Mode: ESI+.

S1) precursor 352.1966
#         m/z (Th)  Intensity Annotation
1         88.0758   294       C4H10NO+
2         98.0603   233       C5H8NO+
3         100.0759  162       C5H10NO+
4         112.0759  377       C6H10NO+
5         118.0864  394       C5H12NO2+
6         130.0863  180       C6H12NO2+
7         142.0866  186       C7H12NO2+
8         144.1025  201       C7H14NO2+
9         160.0971  589       C7H14NO3+
10        174.1130  999       C8H16NO3+
11        307.1290  181
12        320.1706  544       C14H26NO7+
13        334.1321  155
14        335.1239  411
Which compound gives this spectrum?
C15H30NO8+; most likely C15H29NO8 as [M+H]+. No structure assigned. Observed at 1.8 min.

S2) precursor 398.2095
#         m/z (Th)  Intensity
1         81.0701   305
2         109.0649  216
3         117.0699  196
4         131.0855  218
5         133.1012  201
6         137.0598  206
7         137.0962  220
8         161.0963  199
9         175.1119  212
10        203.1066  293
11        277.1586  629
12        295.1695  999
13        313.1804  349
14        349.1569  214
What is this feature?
Fragments with one fitting formula: 137.0962 C9H13O+, 137.0598 C8H9O2+, 133.1012 C10H13+, 131.0855 C10H11+, 117.0699 C9H9+, 109.0649 C7H9O+, 81.0701 C6H9+. Tentative formulas, best first: C20H33NO5P+ 0.17. Observed at 10.2 min.

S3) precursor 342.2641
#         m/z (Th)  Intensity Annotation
1         81.0701   444       C6H9+
2         91.0543   664       C7H7+
3         93.0700   372       C7H9+
4         105.0700  599       C8H9+
5         119.0856  510       C9H11+
6         131.0856  696       C10H11+
7         133.1013  523       C10H13+
8         145.1013  999       C11H13+
9         169.1013  348       C13H13+
10        187.1482  583       C14H19+
11        211.1483  569       C16H19+
12        229.1590  546       C16H21O+
13        261.1852  498       C17H25O2+
14        314.3248  427
Which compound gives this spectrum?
Best ion formula, uncertain: C19H36NO4+. Observed at 10.4 min.

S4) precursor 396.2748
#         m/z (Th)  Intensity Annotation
1         93.0700   421       C7H9+
2         109.0649  461       C7H9O+
3         119.0856  414       C9H11+
4         245.1173  413
5         259.1694  451
6         269.1538  511
7         273.1849  406
8         287.1642  662
9         301.1797  709       C19H25O3+
10        315.1592  532
11        329.1746  607
12        333.2065  484       C20H29O4+
13        347.1855  999
14        361.2017  536
What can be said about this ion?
C22H38NO5+; most likely C22H34O5 as [M+NH4]+. No structure assigned. A better scan would help confirm this. Observed at 9.7 min.

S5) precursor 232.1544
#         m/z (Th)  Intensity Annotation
1         84.0446   61        C4H6NO+
2         85.0286   874       C4H5O2+
3         98.0601   80        C5H8NO+
4         99.0442   999       C5H7O2+
5         111.0442  93        C6H7O2+
6         126.0551  87        C6H8NO2+
7         128.0707  69        C6H10NO2+
8         138.0551  154
9         140.0708  175
10        151.0755  56        C9H11O2+
11        173.0810  239       C8H13O4+
12        214.0504  141
13        214.1071  61
14        232.1542  488       C11H22NO4+ (precursor)
Best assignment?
Ion formula C11H22NO4+; adduct and structure open. A better scan would help confirm this. Observed at 2.1 min.

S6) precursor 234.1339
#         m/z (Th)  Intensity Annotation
1         85.0650   44        C5H9O+
2         88.0394   67        C3H6NO2+
3         104.0707  999       C4H10NO2+
4         124.0759  85        C7H10NO+
5         130.0499  51        C5H8NO3+
6         142.0865  50        C7H12NO2+
7         152.0707  47        C8H10NO2+
8         184.0971  116       C9H14NO3+
9         198.1124  48        C10H16NO3+
10        199.0967  50        C10H15O4+
11        202.1075  164       C9H16NO4+
12        216.1023  133
13        216.1232  150       C10H18NO4+
14        217.1088  64
Annotation?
Tentatively Methyl pantothenate, COC(=O)CCNC(=O)C(O)C(C)(C)CO (C10H19NO5, [M+H]+). Observed at 3.1 min.
Ranked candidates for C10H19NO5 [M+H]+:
Methyl pantothenate, COC(=O)CCNC(=O)C(O)C(C)(C)CO, p=0.61
not listed, p=0.39

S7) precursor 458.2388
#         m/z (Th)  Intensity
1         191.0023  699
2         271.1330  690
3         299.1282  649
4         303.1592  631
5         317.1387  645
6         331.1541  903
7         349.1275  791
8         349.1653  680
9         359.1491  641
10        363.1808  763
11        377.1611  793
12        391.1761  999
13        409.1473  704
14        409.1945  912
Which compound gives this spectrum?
C22H36NO9+; most likely C22H32O9 as [M+NH4]+. No structure assigned. Observed at 8.5 min.

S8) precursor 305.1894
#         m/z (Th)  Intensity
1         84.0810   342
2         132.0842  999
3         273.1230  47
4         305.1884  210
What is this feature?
Fragments with one fitting formula: 84.0810 C5H10N+. Possible markers: 84.0810 (lysine or pipecolate immonium). Tentative formulas, best first: C14H29N2O3S+ 0.29. Observed at 4.8 min.

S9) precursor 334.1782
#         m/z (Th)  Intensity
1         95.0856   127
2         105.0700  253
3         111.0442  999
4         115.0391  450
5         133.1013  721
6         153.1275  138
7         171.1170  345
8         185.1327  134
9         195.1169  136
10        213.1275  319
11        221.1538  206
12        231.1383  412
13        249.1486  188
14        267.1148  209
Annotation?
Tentative formulas, best first: C15H29NO5P+ 0.65. If right, neutral C15H28NO5P, [M+H]+. If C15H29NO5P+: assigned ions: 267.1148 C14H20O3P+, 231.1383 C15H19O2+, 221.1538 C14H21O2+, 185.1327 C14H17+, 171.1170 C13H15+, 153.1275 C10H17O+, 133.1013 C10H13+, 111.0442 C6H7O2+, 105.0700 C8H9+, 95.0856 C7H11+. Observed at 10.1 min.

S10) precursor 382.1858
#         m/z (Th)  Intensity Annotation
1         245.1177  246       C15H17O3+
2         262.1439  206       C15H20NO3+
3         287.1281  199       C17H19O4+
4         287.1643  217       C18H23O3+
5         301.1800  264
6         305.1385  285       C17H21O5+
7         315.1594  237
8         319.1910  250
9         333.1330  268       C18H21O6+
10        333.1700  292
11        347.1481  213
12        347.1857  999
13        365.1583  314
14        365.1967  613
Identity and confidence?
Best ion formula, uncertain: C19H28NO7+. Observed at 8.0 min.

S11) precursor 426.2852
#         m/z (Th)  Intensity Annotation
1         107.0856  554       C8H11+
2         133.1015  496       C10H13+
3         171.1167  495       C13H15+
4         257.1539  490
5         285.1488  538
6         299.1644  724
7         317.1382  477
8         317.1750  999
9         327.1592  484
10        345.1701  860
11        349.2015  521       C20H29O5+
12        359.1859  735
13        377.1574  477
14        377.1961  976
What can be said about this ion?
C23H40NO6+; most likely C23H36O6 as [M+NH4]+. No structure assigned. Observed at 9.7 min.

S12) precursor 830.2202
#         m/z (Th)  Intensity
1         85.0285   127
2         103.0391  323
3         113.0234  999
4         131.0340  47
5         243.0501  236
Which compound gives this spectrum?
Fragments with one fitting formula: 113.0234 C5H5O3+, 103.0391 C4H7O3+, 85.0285 C4H5O2+. Observed at 8.4 min.

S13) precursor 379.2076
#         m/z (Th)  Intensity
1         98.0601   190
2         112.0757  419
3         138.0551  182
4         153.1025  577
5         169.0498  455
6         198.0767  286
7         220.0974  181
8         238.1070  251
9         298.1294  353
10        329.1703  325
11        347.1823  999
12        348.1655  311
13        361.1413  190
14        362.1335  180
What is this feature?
Neutral losses: CH5N to 348.1655, CH4O to 347.1823. Fragments with one fitting formula: 169.0498 C8H9O4+, 153.1025 C8H13N2O+, 138.0551 C7H8NO2+, 112.0757 C6H10NO+, 98.0601 C5H8NO+. Observed at 1.1 min.

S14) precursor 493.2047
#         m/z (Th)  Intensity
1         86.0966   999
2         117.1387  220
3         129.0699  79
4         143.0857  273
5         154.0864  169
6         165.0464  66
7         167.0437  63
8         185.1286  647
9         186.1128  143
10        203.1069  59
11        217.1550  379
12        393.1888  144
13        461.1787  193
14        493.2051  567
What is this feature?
Neutral losses: CH4O to 461.1787. Fragments with one fitting formula: 154.0864 C8H12NO2+, 143.0857 C11H11+, 129.0699 C10H9+, 117.1387 C6H17N2+, 86.0966 C5H12N+. Possible markers: 86.0966 (leucine or isoleucine immonium). Tentative formulas, best first: C21H29N6O8+ 0.09. Observed at 7.2 min.

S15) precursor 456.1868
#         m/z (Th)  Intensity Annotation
1         155.1067  904       C9H15O2+
2         157.1224  659       C9H17O2+
3         180.0293  808       C8H6NO4+
4         212.0551  529       C9H10NO5+
5         235.0959  665       C13H15O4+
6         265.1059  999
7         301.1434  516       C18H21O4+
8         329.1385  640       C19H21O5+
9         343.1540  556       C20H23O5+
10        361.1650  730       C20H25O6+
11        374.1237  859       C19H20NO7+
12        389.1594  793
13        407.1703  928
14        421.1861  764
Which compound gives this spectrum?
Best ion formula, uncertain: C21H30NO10+. Observed at 7.5 min.

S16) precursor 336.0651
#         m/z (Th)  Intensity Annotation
1         95.0605   160       C5H7N2+
2         127.0322  73        C5H7N2S+
3         135.0442  35        C8H7O2+
4         195.0652  48        C10H11O4+
5         197.0383  29        C8H9N2O2S+
6         221.0379  30        C10H9N2O2S+
7         245.9860  36
8         249.0330  107       C11H9N2O3S+
9         258.0333  31        C12H8N3O2S+
10        276.0440  73        C12H10N3O3S+
11        277.0522  37
12        318.1377  51
13        319.1292  61
14        336.0657  999       C14H14N3O5S+ (precursor)
Best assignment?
Best ion formula, uncertain: C14H14N3O5S+. Observed at 3.2 min.

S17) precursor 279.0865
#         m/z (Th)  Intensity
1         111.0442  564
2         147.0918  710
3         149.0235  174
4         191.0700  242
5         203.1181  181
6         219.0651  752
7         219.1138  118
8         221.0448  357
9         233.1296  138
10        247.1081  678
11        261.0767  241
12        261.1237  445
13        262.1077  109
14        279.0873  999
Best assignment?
Best ion formula, uncertain: C14H15O6+. Observed at 3.0 min.

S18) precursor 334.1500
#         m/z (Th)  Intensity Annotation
1         96.0445   308       C5H6NO+
2         110.0602  540       C6H8NO+
3         138.0551  999       C7H8NO2+
4         139.0392  257       C7H7O3+
5         152.0707  374       C8H10NO2+
6         153.0548  227       C8H9O3+
7         170.0814  957       C8H12NO3+
8         224.0918  264       C11H14NO4+
9         230.1024  680       C10H16NO5+
10        236.1764  541
11        256.1171  216
12        281.1020  217       C14H17O6+
13        299.1120  244       C14H19O7+
14        316.1347  245
What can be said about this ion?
C14H24NO8+; most likely C14H23NO8 as [M+H]+. No structure assigned. Observed at 3.0 min.

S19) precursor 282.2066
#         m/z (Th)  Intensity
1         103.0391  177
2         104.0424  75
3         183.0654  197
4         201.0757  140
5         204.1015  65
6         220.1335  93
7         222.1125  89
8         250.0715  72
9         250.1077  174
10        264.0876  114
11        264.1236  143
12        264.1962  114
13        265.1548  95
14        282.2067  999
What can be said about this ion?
Best ion formula, uncertain: C16H28NO3+. Observed at 3.7 min.

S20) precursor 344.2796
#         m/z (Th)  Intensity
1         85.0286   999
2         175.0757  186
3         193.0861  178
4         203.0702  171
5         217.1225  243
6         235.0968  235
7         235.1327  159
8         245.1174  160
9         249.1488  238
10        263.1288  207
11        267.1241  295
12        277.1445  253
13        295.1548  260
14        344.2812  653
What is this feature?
Best ion formula, uncertain: C19H38NO4+. Some main peaks are unassigned, so the spectrum may be mixed. Observed at 8.9 min.

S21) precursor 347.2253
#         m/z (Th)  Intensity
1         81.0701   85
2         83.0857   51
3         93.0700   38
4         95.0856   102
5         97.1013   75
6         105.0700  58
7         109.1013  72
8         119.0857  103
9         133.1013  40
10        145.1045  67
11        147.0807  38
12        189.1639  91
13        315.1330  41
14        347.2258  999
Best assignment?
Fragments with one fitting formula: 133.1013 C10H13+, 119.0857 C9H11+, 109.1013 C8H13+, 105.0700 C8H9+, 97.1013 C7H13+, 95.0856 C7H11+, 93.0700 C7H9+, 83.0857 C6H11+, 81.0701 C6H9+. Tentative formulas, best first: C18H35O4S+ 0.46. Observed at 6.0 min.

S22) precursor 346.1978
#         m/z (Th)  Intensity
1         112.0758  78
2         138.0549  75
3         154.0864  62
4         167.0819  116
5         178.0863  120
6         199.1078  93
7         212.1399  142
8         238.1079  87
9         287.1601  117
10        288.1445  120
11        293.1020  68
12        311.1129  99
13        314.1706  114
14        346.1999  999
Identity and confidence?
Neutral losses: CH4O to 314.1706. Tentative formulas, best first: C15H28N3O6+ 0.65. If right, neutral C15H27N3O6, [M+H]+. If C15H28N3O6+: peaks explained: 314.1706 C14H24N3O5+, 288.1445 C13H22NO6+, 287.1601 C13H23N2O5+, 238.1079 C12H16NO4+, 212.1399 C10H18N3O2+, 199.1078 C9H15N2O3+, 178.0863 C10H12NO2+, 167.0819 C8H11N2O2+, 154.0864 C8H12NO2+, 138.0549 C7H8NO2+, 112.0758 C6H10NO+. Observed at 1.9 min.

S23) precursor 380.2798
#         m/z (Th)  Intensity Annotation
1         99.0442   999       C5H7O2+
2         177.0911  75        C11H13O2+
3         257.1538  67
4         285.1489  107
5         303.1594  85
6         313.1437  70
7         313.1804  95
8         317.1752  79
9         331.1544  137
10        331.1912  87
11        345.1695  104
12        345.2072  93
13        363.1807  138
14        380.2807  281       C22H38NO4+ (precursor)
What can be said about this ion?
Best ion formula, uncertain: C22H38NO4+. Observed at 8.9 min.

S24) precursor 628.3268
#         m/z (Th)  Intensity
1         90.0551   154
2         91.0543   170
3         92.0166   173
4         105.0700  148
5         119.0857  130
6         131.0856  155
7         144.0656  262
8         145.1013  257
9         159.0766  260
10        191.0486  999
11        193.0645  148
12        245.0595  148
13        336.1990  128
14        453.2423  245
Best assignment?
Tentative formulas, best first: C30H50N3O9S+ 0.70. If C30H50N3O9S+: peaks explained: 453.2423 C23H37N2O5S+, 336.1990 C19H30NO2S+, 159.0766 C6H11N2O3+, 145.1013 C11H13+, 144.0656 C6H10NO3+, 131.0856 C10H11+, 119.0857 C9H11+, 105.0700 C8H9+, 92.0166 C2H6NOS+, 91.0543 C7H7+, 90.0551 C3H8NO2+. Observed at 8.1 min.

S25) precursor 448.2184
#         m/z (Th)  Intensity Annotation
1         109.0650  307       C7H9O+
2         137.0599  999       C8H9O2+
3         155.0705  951       C8H11O3+
4         167.0706  290       C9H11O3+
5         169.0864  359       C9H13O3+
6         187.0965  321       C9H15O4+
7         245.1005  386
8         303.1232  266       C17H19O5+
9         335.1490  275       C18H23O6+
10        353.1234  356       C17H21O8+
11        367.1403  274
12        381.1170  284
13        381.1555  282       C19H25O8+
14        395.1748  290
Identity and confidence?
Best ion formula, uncertain: C20H34NO10+. Observed at 5.7 min.

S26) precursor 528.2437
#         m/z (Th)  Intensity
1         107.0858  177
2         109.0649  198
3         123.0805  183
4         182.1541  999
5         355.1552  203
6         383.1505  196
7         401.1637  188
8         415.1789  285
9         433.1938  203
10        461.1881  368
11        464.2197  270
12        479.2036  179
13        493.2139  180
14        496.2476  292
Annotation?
Fragments with one fitting formula: 123.0805 C8H11O+, 109.0649 C7H9O+, 107.0858 C8H11+. Observed at 7.0 min.

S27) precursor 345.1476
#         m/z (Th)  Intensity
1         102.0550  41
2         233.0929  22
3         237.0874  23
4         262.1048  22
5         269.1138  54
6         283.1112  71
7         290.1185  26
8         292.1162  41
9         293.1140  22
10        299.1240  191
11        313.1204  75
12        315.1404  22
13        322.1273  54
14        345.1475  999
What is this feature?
Neutral losses: CH4O to 313.1204. Fragments with one fitting formula: 102.0550 C4H8NO2+. Observed at 1.0 min.

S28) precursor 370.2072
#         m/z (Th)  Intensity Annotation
1         117.0547  999       C5H9O3+
2         131.0704  209       C6H11O3+
3         161.0811  97        C7H13O4+
4         229.1223  43
5         275.1279  52
6         289.1436  69
7         307.1177  40
8         307.1541  46
9         317.1385  80
10        335.1122  64
11        335.1492  133
12        353.1224  48
13        353.1602  92
Best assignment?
C15H32NO9+; most likely C15H28O9 as [M+NH4]+. No structure assigned. Observed at 5.3 min.
Ranked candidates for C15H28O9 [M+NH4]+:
COC(=O)CCOCCOCCOCCOCCOCCC(=O)O, p=0.09
COC(=O)CCOCCOCCOCCOCCOCC(=O)OC, p=0.04
not listed, p=0.87

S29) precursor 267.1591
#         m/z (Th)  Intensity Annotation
1         97.0648   230       C6H9O+
2         133.1012  168       C10H13+
3         151.0754  107       C9H11O2+
4         151.1118  132       C10H15O+
5         161.0963  106       C11H13O+
6         163.0391  999
7         175.1118  148       C12H15O+
8         189.1274  199       C13H17O+
9         193.1224  308       C12H17O2+
10        207.1024  157       C12H15O3+
11        207.1380  759       C13H19O2+
12        217.1224  450       C14H17O2+
13        235.1329  816       C14H19O3+
14        267.1591  844       C15H23O4+ (precursor)
What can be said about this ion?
Ion formula C15H23O4+; adduct and structure open. Observed at 7.6 min.

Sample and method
Source given for the study: Ocean Environmental Samples
Acquired on: Q Exactive
Method: Q Exactive
Study: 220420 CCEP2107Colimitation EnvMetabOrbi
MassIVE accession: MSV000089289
